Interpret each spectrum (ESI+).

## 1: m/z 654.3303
337.0239,3.8 393.0865,4.7(C15H23O8P2+) 469.1171,3.3 525.1786,12.6(C25H35O8P2+ loss of C8H19N) 581.2403,31.8(C29H43O8P2+ loss of C4H11N) 637.3026,100.0(C33H51O8P2+ loss of NH3) 654.3290,13.5(precursor)
Result: [M+NH4]+ of C33H50O8P2; best candidate, uncertain: CC(C)(C)c1ccc(OP2(=O)OCC3(CO2)COP(=O)(Oc2ccc(C(C)(C)C)cc2C(C)(C)C)OC3)c(C(C)(C)C)c1. Estimated probability 0.63. Retention 150 s.
Candidates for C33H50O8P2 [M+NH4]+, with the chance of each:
- CC(C)(C)c1ccc(OP2(=O)OCC3(CO2)COP(=O)(Oc2ccc(C(C)(C)C)cc2C(C)(C)C)OC3)c(C(C)(C)C)c1 (63%)
- other (37%)

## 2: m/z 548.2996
119.0859,59.7(C9H11+) 133.0650,18.7(C9H9O+) 235.1484,5.8(C18H19+) 243.1023,4.1(C15H15O3+) 263.1280,28.4(C15H19O4+) 307.1173,11.1(C16H19O6+) 397.2012,30.3(C24H29O5+ loss of C9H13NO) 411.1803,17.6(C24H27O6+ loss of C9H15N) 489.2376,4.9 531.2734,100.0(C33H39O6+ loss of NH3) 548.3016,50.5(precursor)
Result: C33H42NO6+; most likely C33H38O6 as [M+NH4]+. No structure assigned. Estimated probability 0.90. Retention 121 s.

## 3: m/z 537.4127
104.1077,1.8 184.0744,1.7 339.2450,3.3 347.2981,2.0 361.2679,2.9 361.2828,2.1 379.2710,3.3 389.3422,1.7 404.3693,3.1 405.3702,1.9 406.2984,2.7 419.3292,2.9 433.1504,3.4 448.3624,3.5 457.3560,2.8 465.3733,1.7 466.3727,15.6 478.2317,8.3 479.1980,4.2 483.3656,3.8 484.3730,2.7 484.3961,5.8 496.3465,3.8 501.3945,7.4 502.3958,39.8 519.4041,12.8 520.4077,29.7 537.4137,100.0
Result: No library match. No confident formula. Mass differences fit H2O to 519.4041, 2 H2O to 501.3945. Retention 91 s.

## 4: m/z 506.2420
147.0203,7.5(C5H8O3P+) 321.0294,31.8(C11H15O7P2+ loss of C12H27N) 335.1777,3.8 377.0919,94.3(C15H23O7P2+ loss of C8H19N) 433.1536,73.0(C19H31O7P2+ loss of C4H11N) 489.2167,100.0(C23H39O7P2+ loss of NH3) 506.2416,31.1(precursor)
Result: C23H42NO7P2+; most likely C23H38O7P2 as [M+NH4]+. No structure assigned. Estimated probability 0.81. Retention 121 s.
Candidates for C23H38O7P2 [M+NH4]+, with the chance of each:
- CC(C)(C)c1cc(C(C)(C)C)c(OP2OCC3(CO2)COP(=O)(O)OC3)c(C(C)(C)C)c1 (in silico) (18%)
- other (82%)

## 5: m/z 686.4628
149.0224,25.2(C8H5O3+) 167.0344,6.4(C8H7O4+) 205.0861,6.4(C12H13O3+) 279.1588,31.5(C16H23O4+) 391.2837,100.0(C24H39O4+) 408.3091,4.9(C24H42NO4+) 613.2715,5.9 669.3312,24.9 686.4625,21.6(precursor)
Result: Best ion formula, uncertain: C40H64NO8+. This ion alone may not settle the call. Estimated probability 0.68. Retention 179 s.

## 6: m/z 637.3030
337.0224,6.5(C11H15O8P2+) 393.0861,7.1(C15H23O8P2+) 469.1141,4.7(C21H27O8P2+ loss of C12H24) 525.1790,22.0(C25H35O8P2+ loss of C8H16) 581.2397,67.1(C29H43O8P2+ loss of C4H8) 637.3024,100.0(precursor)
Result: Best ion formula, uncertain: C33H51O8P2+. This ion alone may not settle the call. Estimated probability 0.76. Retention 159 s.

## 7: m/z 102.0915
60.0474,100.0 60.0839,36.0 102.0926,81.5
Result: Best ion formula, uncertain: C5H12NO+. Retention 74 s.

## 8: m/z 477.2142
117.0098,3.8 147.0232,4.0 165.0302,10.6(C5H10O4P+) 183.0420,20.7 229.0020,42.1(C5H11O6P2+) 379.1051,13.9(C15H25O7P2+ loss of C7H14) 435.1689,100.0(C19H33O7P2+ loss of C3H6) 477.2148,52.8(precursor)
Result: Best ion formula, uncertain: C22H39O7P2+. Class: Benzene and substituted derivatives. Estimated probability 0.74. Retention 92 s.

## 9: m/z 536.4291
223.1666,7.6 277.2141,7.3(C18H29O2+) 294.2397,4.9 312.2461,3.6 339.2418,5.1 340.2527,7.3 359.2887,4.4 369.2704,3.5 369.2880,3.8 385.3246,3.0 387.2791,5.2 389.3456,6.6 391.2849,3.2 403.3495,5.3 405.2986,15.1(C25H41O4+ loss of C7H17NO) 419.3376,3.2 447.3684,3.3 465.3764,20.7 478.1998,12.7 483.3834,18.1(C32H51O3+ loss of 2 H2O + NH3) 501.3530,3.1 501.3938,100.0(C32H53O4+ loss of H2O + NH3) 518.3958,3.7 519.2207,5.9 519.2823,3.5 519.4028,48.4(C32H55O5+ loss of NH3)
Result: C32H58NO5+; most likely C32H54O5 as [M+NH4]+. No structure assigned. Estimated probability 0.75. Retention 77 s.

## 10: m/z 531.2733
119.0860,37.1(C9H11+) 133.0650,7.8(C9H9O+) 235.1470,2.2(C18H19+) 243.1026,1.4 263.1281,5.3(C15H19O4+) 279.1232,1.7(C15H19O5+) 307.1178,4.1(C16H19O6+) 397.2002,8.4(C24H29O5+ loss of C9H10O) 411.1800,6.5(C24H27O6+ loss of C9H12) 472.3064,1.6 531.2734,100.0(precursor)
Result: Best ion formula, uncertain: C33H39O6+. This ion alone may not settle the call. Estimated probability 0.75. Retention 137 s.

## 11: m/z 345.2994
57.0718,4.5 95.0846,4.3(C7H11+) 253.2525,26.9(C17H33O+ loss of C3H8O3) 271.2614,3.4 327.2866,100.0(C20H39O3+ loss of H2O) 328.0803,9.3 345.2993,35.4(precursor)
Result: A weak lead: MG 17:0, C20H40O4, [M+H]+. Estimated probability 0.62. Retention 185 s.

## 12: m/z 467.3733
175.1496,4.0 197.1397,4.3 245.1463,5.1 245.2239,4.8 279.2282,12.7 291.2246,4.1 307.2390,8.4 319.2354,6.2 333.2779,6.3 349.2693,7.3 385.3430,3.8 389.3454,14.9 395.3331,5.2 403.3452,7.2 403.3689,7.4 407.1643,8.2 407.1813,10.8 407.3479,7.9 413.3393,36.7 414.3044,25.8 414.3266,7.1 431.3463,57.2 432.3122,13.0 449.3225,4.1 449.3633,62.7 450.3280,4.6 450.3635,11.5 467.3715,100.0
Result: Best ion formula, uncertain: C28H51O5+. Retention 77 s.

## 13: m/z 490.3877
100.1112,30.1(C6H14N+) 377.1314,1.1 391.2829,2.3(C24H39O4+ loss of C6H13N) 414.3466,1.2 430.3003,1.8 437.3484,1.2 455.3284,6.4 455.3523,3.7(C30H47O3+ loss of H2O + NH3) 455.3755,0.9 472.3487,1.9 472.4300,1.3 473.3462,1.9 490.3912,100.0(precursor)
Result: C30H52NO4+; most likely C30H51NO4 as [M+H]+. No structure assigned. Class: Steroids and steroid derivatives. Estimated probability 0.79. Retention 185 s.

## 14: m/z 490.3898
83.0858,4.7(C6H11+) 88.1167,2.0 100.1121,40.9(C6H14N+) 157.0875,3.0 245.1476,2.8 285.2399,10.2 455.3027,3.9 455.3238,10.3 455.3529,10.9(C30H47O3+ loss of H2O + NH3) 473.3456,7.9 473.3833,3.9 490.3921,100.0(precursor)
Result: C30H52NO4+; most likely C30H51NO4 as [M+H]+. No structure assigned. Class: Steroids and steroid derivatives. A better scan would help confirm this. Estimated probability 0.75. Retention 175 s.

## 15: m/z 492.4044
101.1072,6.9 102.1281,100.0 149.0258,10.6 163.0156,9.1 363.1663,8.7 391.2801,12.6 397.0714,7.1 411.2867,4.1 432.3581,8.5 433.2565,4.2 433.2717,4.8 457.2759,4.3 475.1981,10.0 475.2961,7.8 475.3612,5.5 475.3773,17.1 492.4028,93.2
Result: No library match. No confident formula. Mass differences fit NH3 to 475.3773. Fragments with one fitting formula: 102.1281 C6H16N+, 101.1072 C5H13N2+. Retention 185 s.

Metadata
Species named by the depositors: Homo sapiens
Run details: neuropathy: no neuropathy; clinical group: Diabetic; method: reversed-phase LC-MS QTOF positive mode
Title: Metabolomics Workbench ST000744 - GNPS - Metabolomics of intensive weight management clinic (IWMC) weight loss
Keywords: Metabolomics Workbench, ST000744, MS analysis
